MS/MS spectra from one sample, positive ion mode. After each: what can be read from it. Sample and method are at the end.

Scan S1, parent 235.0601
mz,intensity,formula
72.937,3,
81.034,44,C5H5O+
109.028,100,C6H5O2+
110.032,3,
113.964,44,
121.029,4,
131.974,21,
138.032,10,
155.975,8,
160.046,8,
182.059,3,
188.924,7,
193.930,16,
211.943,12,
235.061,6,precursor
-> [M+H]+ of C12H10O5; best candidate, uncertain: Cirsiumaldehyde, O=Cc1ccc(COCc2ccc(C=O)o2)o1. Estimated probability 0.54. It comes off at 8.4 min.
Possible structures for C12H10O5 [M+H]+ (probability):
- Cirsiumaldehyde, O=Cc1ccc(COCc2ccc(C=O)o2)o1 (0.54)
- 3-[(2-formylfuran-3-yl)methoxymethyl]furan-2-carbaldehyde, O=Cc1occc1COCc1ccoc1C=O (0.04)
- not listed (0.42)

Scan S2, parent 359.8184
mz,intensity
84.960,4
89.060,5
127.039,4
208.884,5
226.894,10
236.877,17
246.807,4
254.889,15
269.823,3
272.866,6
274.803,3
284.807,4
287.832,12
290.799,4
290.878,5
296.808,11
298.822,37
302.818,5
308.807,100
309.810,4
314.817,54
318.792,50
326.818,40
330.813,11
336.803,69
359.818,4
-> Likely inorganic or metal-containing ion. Estimated probability 0.80. It comes off at 8.4 min.

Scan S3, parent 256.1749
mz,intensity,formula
55.935,3,
84.960,9,
87.044,8,C4H7O2+
88.047,3,
89.060,100,C4H9O2+
109.028,4,
113.964,5,
133.086,65,
151.097,7,C6H15O4+
155.975,8,
160.046,3,
168.958,6,
176.936,4,
177.112,10,
186.924,6,
186.969,5,
194.944,4,
195.122,4,C8H19O5+ loss of C2H7NO
204.935,13,
215.972,8,
232.927,11,
233.937,4,
233.983,4,
239.149,57,C10H23O6+ loss of NH3
240.152,3,
250.935,7,
251.926,6,
-> [M+NH4]+ of C10H22O6; best candidate, uncertain: pentaethylene glycol, OCCOCCOCCOCCOCCO. Class: Organooxygen compounds. Estimated probability 0.59. It comes off at 8.4 min.
Possible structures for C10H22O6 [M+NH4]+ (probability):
- pentaethylene glycol, OCCOCCOCCOCCOCCO (0.59)
- not listed (0.41)

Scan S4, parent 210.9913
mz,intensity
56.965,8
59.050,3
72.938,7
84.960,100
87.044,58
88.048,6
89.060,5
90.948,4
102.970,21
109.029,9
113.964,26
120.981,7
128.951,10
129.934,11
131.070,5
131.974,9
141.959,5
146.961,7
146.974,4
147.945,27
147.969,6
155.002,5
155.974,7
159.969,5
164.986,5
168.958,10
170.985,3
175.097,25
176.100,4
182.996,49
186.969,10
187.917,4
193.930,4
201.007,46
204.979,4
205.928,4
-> Likely inorganic or metal-containing ion. Estimated probability 0.80. It comes off at 8.4 min.

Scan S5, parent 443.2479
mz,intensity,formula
73.029,100,C3H5O2+
87.044,7,C4H7O2+
89.060,88,C4H9O2+
133.086,46,
177.112,8,
232.928,11,
250.939,5,
-> C19H39O11+; most likely C19H38O11 as [M+H]+. No structure assigned. Estimated probability 0.76. It comes off at 8.4 min.
Possible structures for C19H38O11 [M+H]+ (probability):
- O=COCCOCCOCCOCCOCCOCCOCCOCCOCCO (in silico) (0.17)
- O=C(O)CCOCCOCCOCCOCCOCCOCCOCCOCCO (0.05)
- not listed (0.78)

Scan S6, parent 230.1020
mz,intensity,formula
56.050,6,C3H6N+
57.034,7,C3H5O+
69.034,12,C4H5O+
81.034,4,C5H5O+
84.960,40,
98.060,9,C5H8NO+
99.044,7,C5H7O2+
102.971,8,
104.071,66,C4H10NO2+
109.029,12,C6H5O2+
113.964,14,
118.949,4,
120.965,4,
121.973,10,
126.055,18,C6H8NO2+
128.951,4,
131.974,5,
132.065,16,C5H10NO3+ loss of C5H6O2
141.959,5,
148.087,4,
149.940,8,
155.975,8,
165.964,6,
174.900,8,
182.081,4,C9H12NO3+ loss of CH4O2
184.097,7,C9H14NO3+ loss of CH2O2
188.985,5,
192.911,44,
200.092,11,C9H14NO4+ loss of CH2O
202.108,9,C9H16NO4+ loss of CO
207.024,4,
210.921,22,
212.092,21,C10H14NO4+ loss of H2O
220.884,4,
220.906,8,
230.102,100,precursor
-> Composition C10H16NO5+; not identified further. This scan alone may not settle the call. Estimated probability 0.97. It comes off at 8.4 min.

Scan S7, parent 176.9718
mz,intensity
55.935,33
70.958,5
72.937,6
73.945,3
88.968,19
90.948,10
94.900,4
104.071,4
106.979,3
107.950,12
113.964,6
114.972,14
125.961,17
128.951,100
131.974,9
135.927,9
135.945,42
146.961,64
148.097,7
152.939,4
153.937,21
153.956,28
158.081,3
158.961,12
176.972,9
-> Likely inorganic or metal-containing ion. Estimated probability 0.80. It comes off at 8.4 min.

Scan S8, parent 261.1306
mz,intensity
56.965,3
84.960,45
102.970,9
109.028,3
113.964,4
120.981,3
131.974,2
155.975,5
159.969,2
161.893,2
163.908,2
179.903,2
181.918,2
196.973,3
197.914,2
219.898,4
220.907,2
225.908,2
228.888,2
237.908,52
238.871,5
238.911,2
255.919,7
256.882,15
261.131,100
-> Composition C10H22NaO6+; not identified further. Another ion of the same compound would help confirm this. Much of the strong signal is not assigned to this ion. It comes off at 8.4 min.

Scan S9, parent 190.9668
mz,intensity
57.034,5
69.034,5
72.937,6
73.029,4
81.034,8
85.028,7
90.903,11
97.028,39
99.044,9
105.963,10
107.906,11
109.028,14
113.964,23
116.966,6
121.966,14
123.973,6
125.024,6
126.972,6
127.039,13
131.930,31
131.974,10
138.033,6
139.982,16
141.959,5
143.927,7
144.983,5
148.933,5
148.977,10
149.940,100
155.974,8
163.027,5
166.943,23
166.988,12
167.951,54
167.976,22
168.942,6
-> Likely inorganic or metal-containing ion. Estimated probability 0.80. It comes off at 8.4 min.

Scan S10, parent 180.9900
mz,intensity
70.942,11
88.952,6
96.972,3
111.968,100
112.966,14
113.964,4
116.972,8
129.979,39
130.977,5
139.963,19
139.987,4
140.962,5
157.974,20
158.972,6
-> Likely inorganic or metal-containing ion. Estimated probability 0.80. It comes off at 8.4 min.

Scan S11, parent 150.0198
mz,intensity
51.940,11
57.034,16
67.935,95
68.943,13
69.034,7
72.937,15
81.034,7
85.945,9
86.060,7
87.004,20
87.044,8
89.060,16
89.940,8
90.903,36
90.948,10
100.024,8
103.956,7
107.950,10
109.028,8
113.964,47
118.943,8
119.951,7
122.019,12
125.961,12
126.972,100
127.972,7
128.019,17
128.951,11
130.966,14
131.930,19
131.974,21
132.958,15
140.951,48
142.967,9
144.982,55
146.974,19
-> Likely inorganic or metal-containing ion. Estimated probability 0.80. It comes off at 8.4 min.

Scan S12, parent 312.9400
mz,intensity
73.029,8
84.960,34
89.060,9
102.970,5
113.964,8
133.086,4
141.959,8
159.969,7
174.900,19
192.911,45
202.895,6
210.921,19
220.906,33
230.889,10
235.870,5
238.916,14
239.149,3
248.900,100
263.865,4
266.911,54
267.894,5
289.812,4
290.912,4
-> Likely inorganic or metal-containing ion. Estimated probability 0.80. It comes off at 8.4 min.

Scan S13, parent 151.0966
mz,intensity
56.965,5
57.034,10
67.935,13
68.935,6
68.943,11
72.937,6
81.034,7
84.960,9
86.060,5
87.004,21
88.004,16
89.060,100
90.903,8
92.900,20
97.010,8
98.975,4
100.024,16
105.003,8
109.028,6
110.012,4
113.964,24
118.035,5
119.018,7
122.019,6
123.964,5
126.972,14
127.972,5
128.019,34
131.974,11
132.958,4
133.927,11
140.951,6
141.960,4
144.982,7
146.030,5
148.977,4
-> C6H15O4+; most likely C6H14O4 as [M+H]+. No structure assigned. Much of the strong signal is not assigned to this ion. It comes off at 8.4 min.

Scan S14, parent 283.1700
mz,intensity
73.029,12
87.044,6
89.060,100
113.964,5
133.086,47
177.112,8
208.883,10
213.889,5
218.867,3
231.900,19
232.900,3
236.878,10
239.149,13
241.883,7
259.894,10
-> Small ions: 89.060 C4H9O2+, 87.044 C4H7O2+, 73.029 C3H5O2+. Often a marker: 89.060 (polyethylene glycol unit); isomers are possible. No confident formula. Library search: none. It comes off at 8.4 min.

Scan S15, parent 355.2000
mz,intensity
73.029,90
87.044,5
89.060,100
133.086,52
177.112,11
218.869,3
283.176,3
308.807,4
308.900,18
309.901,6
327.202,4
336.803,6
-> Small ions: 89.060 C4H9O2+, 73.029 C3H5O2+. Often a marker: 89.060 (polyethylene glycol unit); isomers are possible. No confident formula. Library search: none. It comes off at 8.4 min.

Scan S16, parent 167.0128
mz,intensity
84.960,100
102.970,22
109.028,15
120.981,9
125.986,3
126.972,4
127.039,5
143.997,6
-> Probably not a sample metabolite as such: calcium adduct ion, CaC5H7N2O2+. Estimated probability 0.61. It comes off at 8.4 min.

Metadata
Source given for the study: environmental samples
MS platform: Q Exactive
Study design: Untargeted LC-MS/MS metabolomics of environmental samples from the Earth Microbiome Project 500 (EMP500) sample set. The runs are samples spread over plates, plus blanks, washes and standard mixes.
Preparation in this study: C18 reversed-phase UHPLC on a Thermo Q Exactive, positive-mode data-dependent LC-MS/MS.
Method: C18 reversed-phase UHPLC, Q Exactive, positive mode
Study: EMP 500 Metabolomics
Keywords: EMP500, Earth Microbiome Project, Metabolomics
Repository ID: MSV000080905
